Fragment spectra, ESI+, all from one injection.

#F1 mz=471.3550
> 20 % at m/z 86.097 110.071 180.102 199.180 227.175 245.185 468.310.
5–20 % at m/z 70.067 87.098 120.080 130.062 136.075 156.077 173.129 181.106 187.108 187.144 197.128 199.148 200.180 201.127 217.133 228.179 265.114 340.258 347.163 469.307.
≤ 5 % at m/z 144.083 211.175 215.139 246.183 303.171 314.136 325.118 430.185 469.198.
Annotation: Likely formula C24H46N4O5 ([M+H]+, ion C24H47N4O5+). (p = 0.81). tR 4.5 min.
Peaks:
340.258: C18H34N3O3+
245.185: C12H25N2O3+
227.175: C12H23N2O2+
217.133: C13H17N2O+
215.139: C10H19N2O3+
201.127: C14H17O+
199.180: C11H23N2O+
199.148: C15H19+
197.128: C10H17N2O2+
187.144: C9H19N2O2+
187.108: C8H15N2O3+
180.102: C10H14NO2+
173.129: C8H17N2O2+
156.077: C6H10N3O2+
136.075: C8H10NO+
110.071: C5H8N3+

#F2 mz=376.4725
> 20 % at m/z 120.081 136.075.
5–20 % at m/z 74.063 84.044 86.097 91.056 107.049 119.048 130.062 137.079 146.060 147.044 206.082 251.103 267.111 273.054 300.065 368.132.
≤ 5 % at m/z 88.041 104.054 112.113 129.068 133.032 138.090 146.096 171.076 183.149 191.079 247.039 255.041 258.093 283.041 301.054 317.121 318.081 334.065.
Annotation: Fragments with one fitting formula: 107.049 C7H7O+, 86.097 C5H12N+, 84.044 C4H6NO+. tR 4.2 min.

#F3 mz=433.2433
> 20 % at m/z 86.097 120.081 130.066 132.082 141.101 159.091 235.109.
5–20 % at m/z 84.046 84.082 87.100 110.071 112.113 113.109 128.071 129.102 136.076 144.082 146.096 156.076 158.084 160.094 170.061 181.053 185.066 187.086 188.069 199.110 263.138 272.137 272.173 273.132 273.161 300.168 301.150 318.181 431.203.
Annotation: Fragments with one fitting formula: 159.091 C10H11N2+, 156.076 C6H10N3O2+, 146.096 C10H12N+, 136.076 C8H10NO+, 130.066 C9H8N+, 129.102 C6H13N2O+, 128.071 C6H10NO2+, 110.071 C5H8N3+. Often a marker: 159.091 (tryptophan immonium), 130.066 (indole methylene); isomers are possible. tR 4.2 min.

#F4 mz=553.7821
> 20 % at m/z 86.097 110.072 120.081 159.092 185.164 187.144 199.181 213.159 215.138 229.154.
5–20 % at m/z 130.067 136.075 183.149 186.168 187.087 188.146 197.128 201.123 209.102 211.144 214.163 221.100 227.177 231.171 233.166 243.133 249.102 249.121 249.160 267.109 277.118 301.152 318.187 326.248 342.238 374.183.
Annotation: Fragments with one fitting formula: 159.092 C10H11N2+. Often a marker: 159.092 (tryptophan immonium); isomers are possible. tR 4.4 min.

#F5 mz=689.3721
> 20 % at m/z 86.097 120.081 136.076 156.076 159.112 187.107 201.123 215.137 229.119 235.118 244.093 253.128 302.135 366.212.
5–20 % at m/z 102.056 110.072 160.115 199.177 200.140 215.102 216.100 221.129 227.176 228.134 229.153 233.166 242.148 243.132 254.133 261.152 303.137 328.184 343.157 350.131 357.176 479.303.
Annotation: Fragments with one fitting formula: 156.076 C6H10N3O2+, 136.076 C8H10NO+. Often a marker: 136.076 (tyrosine immonium); isomers are possible. tR 4.2 min.

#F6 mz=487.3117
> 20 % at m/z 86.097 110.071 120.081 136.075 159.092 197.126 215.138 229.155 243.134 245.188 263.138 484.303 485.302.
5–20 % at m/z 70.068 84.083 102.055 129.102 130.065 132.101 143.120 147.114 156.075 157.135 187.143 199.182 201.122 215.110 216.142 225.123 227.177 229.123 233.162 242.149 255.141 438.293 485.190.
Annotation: Likely formula C23H42N4O7 ([M+H]+, ion C23H43N4O7+). (p = 0.91). tR 4.2 min.
Peaks:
263.138: C14H19N2O3+
245.188: C15H23N3+•
243.134: C11H19N2O4+
242.149: C11H20N3O3+
229.155: C11H21N2O3+
225.123: C11H17N2O3+
215.138: C10H19N2O3+
159.092: C10H11N2+
136.075: C8H10NO+
130.065: C9H8N+
129.102: C6H13N2O+
110.071: C5H8N3+
102.055: C4H8NO2+

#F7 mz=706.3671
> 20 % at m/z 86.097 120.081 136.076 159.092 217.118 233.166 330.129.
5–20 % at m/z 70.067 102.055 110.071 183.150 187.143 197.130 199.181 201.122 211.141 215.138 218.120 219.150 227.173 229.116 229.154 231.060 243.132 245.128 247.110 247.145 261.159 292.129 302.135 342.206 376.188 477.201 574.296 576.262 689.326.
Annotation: Fragments with one fitting formula: 159.092 C10H11N2+, 136.076 C8H10NO+, 110.071 C5H8N3+, 102.055 C4H8NO2+. Often a marker: 159.092 (tryptophan immonium), 136.076 (tyrosine immonium); isomers are possible. tR 4.3 min.

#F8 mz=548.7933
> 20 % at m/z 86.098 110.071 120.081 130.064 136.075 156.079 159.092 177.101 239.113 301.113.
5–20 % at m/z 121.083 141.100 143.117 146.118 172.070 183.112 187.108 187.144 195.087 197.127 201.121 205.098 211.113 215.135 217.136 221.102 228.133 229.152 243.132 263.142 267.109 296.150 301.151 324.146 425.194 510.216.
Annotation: Fragments with one fitting formula: 159.092 C10H11N2+, 146.118 C7H16NO2+, 136.075 C8H10NO+, 110.071 C5H8N3+. Often a marker: 159.092 (tryptophan immonium), 136.075 (tyrosine immonium), 110.071 (histidine immonium); isomers are possible. tR 4.3 min.

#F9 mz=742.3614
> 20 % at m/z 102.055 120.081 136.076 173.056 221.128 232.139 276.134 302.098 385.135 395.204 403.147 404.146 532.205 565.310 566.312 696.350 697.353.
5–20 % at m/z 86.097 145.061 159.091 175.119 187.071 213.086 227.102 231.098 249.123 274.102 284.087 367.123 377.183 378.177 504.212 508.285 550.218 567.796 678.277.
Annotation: Fragments with one fitting formula: 145.061 C5H9N2O3+, 136.076 C8H10NO+, 102.055 C4H8NO2+, 86.097 C5H12N+. Often a marker: 136.076 (tyrosine immonium); isomers are possible. tR 4.2 min.

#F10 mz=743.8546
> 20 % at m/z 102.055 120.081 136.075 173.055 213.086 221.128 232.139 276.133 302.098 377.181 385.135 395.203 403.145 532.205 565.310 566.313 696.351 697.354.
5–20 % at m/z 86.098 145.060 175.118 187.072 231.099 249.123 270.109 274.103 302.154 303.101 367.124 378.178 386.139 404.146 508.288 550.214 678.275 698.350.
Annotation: Fragments with one fitting formula: 173.055 C6H9N2O4+, 145.060 C5H9N2O3+, 102.055 C4H8NO2+. tR 4.2 min.

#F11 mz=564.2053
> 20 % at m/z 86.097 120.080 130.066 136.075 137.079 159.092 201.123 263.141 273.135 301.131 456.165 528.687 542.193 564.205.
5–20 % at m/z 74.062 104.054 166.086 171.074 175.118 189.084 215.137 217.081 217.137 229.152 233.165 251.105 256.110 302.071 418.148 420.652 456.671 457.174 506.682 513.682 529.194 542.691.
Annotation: Mass differences fit C6H10O4 to 418.148. Fragments with one fitting formula: 166.086 C9H12NO2+, 136.075 C8H10NO+. Often a marker: 136.075 (tyrosine immonium); isomers are possible. tR 4.2 min.

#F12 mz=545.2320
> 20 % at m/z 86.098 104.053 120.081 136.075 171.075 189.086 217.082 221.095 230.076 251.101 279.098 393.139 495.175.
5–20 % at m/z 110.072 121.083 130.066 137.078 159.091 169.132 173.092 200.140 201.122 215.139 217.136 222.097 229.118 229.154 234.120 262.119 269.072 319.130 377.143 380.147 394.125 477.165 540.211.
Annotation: Fragments with one fitting formula: 173.092 C7H13N2O3+, 159.091 C10H11N2+. Often a marker: 159.091 (tryptophan immonium); isomers are possible. tR 4.2 min.

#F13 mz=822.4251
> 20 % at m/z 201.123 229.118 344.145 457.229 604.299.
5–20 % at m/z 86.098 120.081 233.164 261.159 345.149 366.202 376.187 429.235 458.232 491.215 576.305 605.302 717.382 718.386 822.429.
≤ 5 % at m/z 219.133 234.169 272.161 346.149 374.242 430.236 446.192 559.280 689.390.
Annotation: Likely formula C38H59N7O13 ([M+H]+, ion C38H60N7O13+). (p = 0.78). tR 4.5 min.
Peaks:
822.429: C38H60N7O13+ precursor
717.382: C35H53N6O10+
261.159: C15H21N2O2+
233.164: C14H21N2O+
229.118: C10H17N2O4+
201.123: C9H17N2O3+

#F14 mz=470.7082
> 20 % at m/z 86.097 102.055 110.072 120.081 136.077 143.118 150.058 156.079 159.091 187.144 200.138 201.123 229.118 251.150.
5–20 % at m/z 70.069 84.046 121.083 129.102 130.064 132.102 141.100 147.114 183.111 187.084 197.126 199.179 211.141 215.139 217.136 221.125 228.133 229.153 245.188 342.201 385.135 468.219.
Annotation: Fragments with one fitting formula: 159.091 C10H11N2+, 143.118 C7H15N2O+, 132.102 C6H14NO2+, 129.102 C6H13N2O+, 102.055 C4H8NO2+. Often a marker: 159.091 (tryptophan immonium); isomers are possible. tR 4.2 min.

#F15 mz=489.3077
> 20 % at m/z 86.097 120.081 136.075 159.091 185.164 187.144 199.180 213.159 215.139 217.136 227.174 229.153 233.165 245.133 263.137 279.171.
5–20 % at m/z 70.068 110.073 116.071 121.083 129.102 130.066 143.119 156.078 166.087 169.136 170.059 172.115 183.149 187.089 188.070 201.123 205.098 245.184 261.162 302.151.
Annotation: Likely formula C26H40N4O5 ([M+H]+, ion C26H41N4O5+). (p = 0.84). tR 4.3 min.
Peaks:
279.171: C15H23N2O3+
245.133: C19H17+
233.165: C14H21N2O+
229.153: C11H21N2O3+
215.139: C10H19N2O3+
213.159: C11H21N2O2+
205.098: C11H13N2O2+
201.123: C9H17N2O3+
199.180: C11H23N2O+
188.070: C11H10NO2+
187.144: C9H19N2O2+
183.149: C10H19N2O+
170.059: C9H6N4+•
159.091: C10H11N2+
143.119: C7H15N2O+
136.075: C8H10NO+
130.066: C9H8N+
129.102: C6H13N2O+
116.071: C5H10NO2+

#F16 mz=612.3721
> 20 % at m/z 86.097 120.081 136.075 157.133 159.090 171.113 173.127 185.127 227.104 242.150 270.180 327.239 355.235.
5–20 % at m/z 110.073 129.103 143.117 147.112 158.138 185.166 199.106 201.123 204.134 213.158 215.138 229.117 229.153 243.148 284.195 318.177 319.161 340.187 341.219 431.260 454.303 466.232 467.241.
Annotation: Fragments with one fitting formula: 171.113 C8H15N2O2+, 157.133 C8H17N2O+, 147.112 C6H15N2O2+, 129.103 C6H13N2O+. tR 4.3 min.

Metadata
Sample origin: Mus musculus
Mass spectrometer: maXis
Preparation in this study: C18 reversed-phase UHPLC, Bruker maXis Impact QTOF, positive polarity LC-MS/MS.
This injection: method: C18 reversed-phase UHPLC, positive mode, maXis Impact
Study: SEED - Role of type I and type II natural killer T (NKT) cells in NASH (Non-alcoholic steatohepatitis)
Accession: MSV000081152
